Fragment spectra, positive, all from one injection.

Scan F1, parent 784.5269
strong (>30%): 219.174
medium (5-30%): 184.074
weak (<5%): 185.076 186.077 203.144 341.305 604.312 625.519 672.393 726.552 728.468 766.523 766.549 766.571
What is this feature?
Tentative composition C48H70N3O6+. Class: Benzene and substituted derivatives. Estimated probability 0.75. Retention time: 342 s.
Peak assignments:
  184.074 C9H12O4+•

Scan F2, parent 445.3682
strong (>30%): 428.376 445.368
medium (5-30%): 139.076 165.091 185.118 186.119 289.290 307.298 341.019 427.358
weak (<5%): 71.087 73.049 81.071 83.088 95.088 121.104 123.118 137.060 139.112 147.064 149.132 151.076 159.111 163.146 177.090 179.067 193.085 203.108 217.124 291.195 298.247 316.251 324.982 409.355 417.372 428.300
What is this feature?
Low-mass fragments fit 139.112 C9H15O+, 81.071 C6H9+. Retention time: 331 s.

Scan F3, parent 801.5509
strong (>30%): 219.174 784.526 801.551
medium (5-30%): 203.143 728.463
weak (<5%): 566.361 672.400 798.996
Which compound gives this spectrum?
Tentatively Irganox 3114, CC(C)(C)c1cc(Cn2c(=O)n(Cc3cc(C(C)(C)C)c(O)c(C(C)(C)C)c3)c(=O)n(Cc3cc(C(C)(C)C)c(O)c(C(C)(C)C)c3)c2=O)cc(C(C)(C)C)c1O (C48H69N3O6, [M+NH4]+). Class: Benzene and substituted derivatives. Estimated probability 0.66. Retention time: 344 s.
Peak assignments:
  801.551 C48H73N4O6+ (precursor)
  784.526 C48H70N3O6+ loss of NH3
  728.463 C44H62N3O6+ loss of C4H11N
  219.174 C15H23O+
  203.143 C14H19O+
Structure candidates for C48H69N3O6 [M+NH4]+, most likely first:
  Irganox 3114, CC(C)(C)c1cc(Cn2c(=O)n(Cc3cc(C(C)(C)C)c(O)c(C(C)(C)C)c3)c(=O)n(Cc3cc(C(C)(C)C)c(O)c(C(C)(C)C)c3)c2=O)cc(C(C)(C)C)c1O 66%
  something else 34%

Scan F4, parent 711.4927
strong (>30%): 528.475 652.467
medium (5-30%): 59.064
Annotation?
Tentative composition C42H67N2O7+. Another ion of the same compound would help confirm this. Retention time: 324 s.

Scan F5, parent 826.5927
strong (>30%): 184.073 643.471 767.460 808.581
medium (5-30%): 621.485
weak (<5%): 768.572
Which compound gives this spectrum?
Tentative composition C46H85NO9P+. Another ion of the same compound would help confirm this. Retention time: 339 s.

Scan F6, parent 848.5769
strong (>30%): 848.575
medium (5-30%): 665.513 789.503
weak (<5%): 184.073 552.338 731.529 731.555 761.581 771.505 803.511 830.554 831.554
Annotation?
Likely the lipid PC 38:4;O (C46H84NO9P, [M+Na]+). Estimated probability 0.86. Retention time: 337 s.
Peak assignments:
  848.575 C46H84NNaO9P+ (precursor)
  831.554 C46H81NaO9P+ loss of NH3
  789.503 C43H75NaO9P+ loss of C3H9N
  761.581 C44H83NaO6P+ loss of C2HNO3

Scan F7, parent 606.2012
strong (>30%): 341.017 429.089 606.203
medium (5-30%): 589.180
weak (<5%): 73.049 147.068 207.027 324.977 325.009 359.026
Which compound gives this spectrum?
Likely siloxane background ion. Estimated probability 0.95. Retention time: 333 s.

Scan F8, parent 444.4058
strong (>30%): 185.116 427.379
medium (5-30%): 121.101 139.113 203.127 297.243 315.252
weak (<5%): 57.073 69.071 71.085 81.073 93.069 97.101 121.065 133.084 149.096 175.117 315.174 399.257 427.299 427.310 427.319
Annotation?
Tentative composition C26H54NO4+. Another ion of the same compound would help confirm this. Retention time: 331 s.

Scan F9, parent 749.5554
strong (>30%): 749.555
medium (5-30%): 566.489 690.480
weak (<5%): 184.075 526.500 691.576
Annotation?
The ion is C41H79N2NaO6P+. Retention time: 331 s.

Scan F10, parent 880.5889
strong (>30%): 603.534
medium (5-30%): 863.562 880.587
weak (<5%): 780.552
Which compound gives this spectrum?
Ion C45H87NO13P+, likely [M+NH4]+ of C45H83O13P; structure open. Estimated probability 0.82. Retention time: 348 s.
Peak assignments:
  880.587 C45H87NO13P+ (precursor)
  603.534 C39H71O4+

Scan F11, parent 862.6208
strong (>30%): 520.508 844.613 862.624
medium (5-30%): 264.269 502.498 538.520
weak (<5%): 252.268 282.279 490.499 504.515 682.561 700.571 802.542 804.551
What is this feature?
A weak lead: Hex2Cer 34:1;O2, C46H87NO13, [M+H]+. Estimated probability 0.67. Retention time: 347 s.
Peak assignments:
  862.624 C46H88NO13+ (precursor)
  844.613 C46H86NO12+ loss of H2O
  682.561 C40H76NO7+ loss of C6H12O6
  538.520 C34H68NO3+
  520.508 C34H66NO2+
  502.498 C34H64NO+
  264.269 C18H34N+

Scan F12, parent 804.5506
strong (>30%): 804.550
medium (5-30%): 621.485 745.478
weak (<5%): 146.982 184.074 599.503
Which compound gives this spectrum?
Ion C44H80NNaO8P+, likely [M+Na]+ of C44H80NO8P; structure open. Estimated probability 0.74. Retention time: 357 s.
Peak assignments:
  804.550 C44H80NNaO8P+ (precursor)
  745.478 C41H71NaO8P+ loss of C3H9N
  146.982 C2H5NaO4P+

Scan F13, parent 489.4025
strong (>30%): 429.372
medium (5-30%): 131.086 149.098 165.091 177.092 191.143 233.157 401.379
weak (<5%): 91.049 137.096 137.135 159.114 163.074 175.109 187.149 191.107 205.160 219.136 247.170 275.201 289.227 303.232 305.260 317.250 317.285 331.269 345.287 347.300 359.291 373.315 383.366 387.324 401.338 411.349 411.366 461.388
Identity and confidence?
Low-mass fragments fit 131.086 C10H11+. Ranked ion formulas (unconfirmed): C30H53N2O3+ 0.43. Retention time: 341 s.

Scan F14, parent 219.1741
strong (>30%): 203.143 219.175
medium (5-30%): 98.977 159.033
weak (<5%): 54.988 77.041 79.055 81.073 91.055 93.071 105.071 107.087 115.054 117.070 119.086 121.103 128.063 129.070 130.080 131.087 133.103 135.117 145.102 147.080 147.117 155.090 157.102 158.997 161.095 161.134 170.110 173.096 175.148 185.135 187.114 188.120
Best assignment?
Low-mass fragments fit 145.102 C11H13+, 119.086 C9H11+. Retention time: 341 s.

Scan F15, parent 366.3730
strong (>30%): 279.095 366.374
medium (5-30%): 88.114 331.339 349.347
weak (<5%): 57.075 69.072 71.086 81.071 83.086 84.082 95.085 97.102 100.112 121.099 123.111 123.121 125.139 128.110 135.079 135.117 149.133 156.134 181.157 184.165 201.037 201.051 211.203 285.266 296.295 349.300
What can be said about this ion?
Tentative composition C24H48NO+. Retention time: 326 s.

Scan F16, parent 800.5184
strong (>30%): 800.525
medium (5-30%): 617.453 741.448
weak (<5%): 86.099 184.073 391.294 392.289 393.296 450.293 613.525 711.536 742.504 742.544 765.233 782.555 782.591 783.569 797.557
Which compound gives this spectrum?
A weak lead: PC 36:6, C44H76NO8P, [M+Na]+. Estimated probability 0.57. Retention time: 329 s.
Peak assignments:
  800.525 C44H76NNaO8P+ (precursor)
  741.448 C41H67NaO8P+ loss of C3H9N
  613.525 C43H67NO+•
  184.073 C9H12O4+•

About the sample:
Organism or sample type: Rattus norvegicus
Method: RP LC-QTOF
Material: plasma
Data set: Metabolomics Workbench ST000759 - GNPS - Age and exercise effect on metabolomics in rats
